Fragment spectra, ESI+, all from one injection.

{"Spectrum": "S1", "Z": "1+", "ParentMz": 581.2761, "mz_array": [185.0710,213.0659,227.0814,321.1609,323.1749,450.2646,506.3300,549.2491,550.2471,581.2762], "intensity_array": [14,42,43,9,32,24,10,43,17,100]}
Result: Ion C34H37N4O5+, likely [M+H]+ of C34H36N4O5; structure open. Estimated probability 0.81. RT 1801 s.
Assigned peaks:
- 185.0710: C11H9N2O+
- 213.0659: C12H9N2O2+
- 227.0814: C13H11N2O2+
- 321.1609: C20H21N2O2+
- 323.1749: C20H23N2O2+
- 549.2491: C33H33N4O4+ (CH4O lost)
- 581.2762: precursor

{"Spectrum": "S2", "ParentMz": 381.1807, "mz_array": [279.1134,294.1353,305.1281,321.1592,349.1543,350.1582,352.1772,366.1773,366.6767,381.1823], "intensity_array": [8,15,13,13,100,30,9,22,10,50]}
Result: Ion C22H25N2O4+, likely [M+H]+ of C22H24N2O4; structure open. Estimated probability 0.90. RT 1803 s.
Assigned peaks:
- 279.1134: C17H15N2O2+
- 294.1353: C18H18N2O2+•
- 305.1281: C19H17N2O2+ (C3H8O2 lost)
- 321.1592: C20H21N2O2+ (C2H4O2 lost)
- 349.1543: C21H21N2O3+ (CH4O lost)
- 381.1823: precursor

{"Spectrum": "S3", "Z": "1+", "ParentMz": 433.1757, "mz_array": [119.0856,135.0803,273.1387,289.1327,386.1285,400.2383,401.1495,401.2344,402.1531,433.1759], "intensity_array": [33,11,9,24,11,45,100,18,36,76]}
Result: Best ion formula, uncertain: C25H25N2O5+. Estimated probability 0.79. RT 1805 s.
Assigned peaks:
- 119.0856: C9H11+
- 135.0803: C9H11O+
- 273.1387: C19H17N2+
- 289.1327: C19H17N2O+
- 386.1285: C23H18N2O4+•
- 401.1495: C24H21N2O4+ (CH4O lost)
- 433.1759: precursor

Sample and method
Source: Mitragyna speciosa
Mass spectrometer: Q Exactive Plus
Strain: red vein
Method: positive mode, Q Exactive Plus
Material: leaf
Data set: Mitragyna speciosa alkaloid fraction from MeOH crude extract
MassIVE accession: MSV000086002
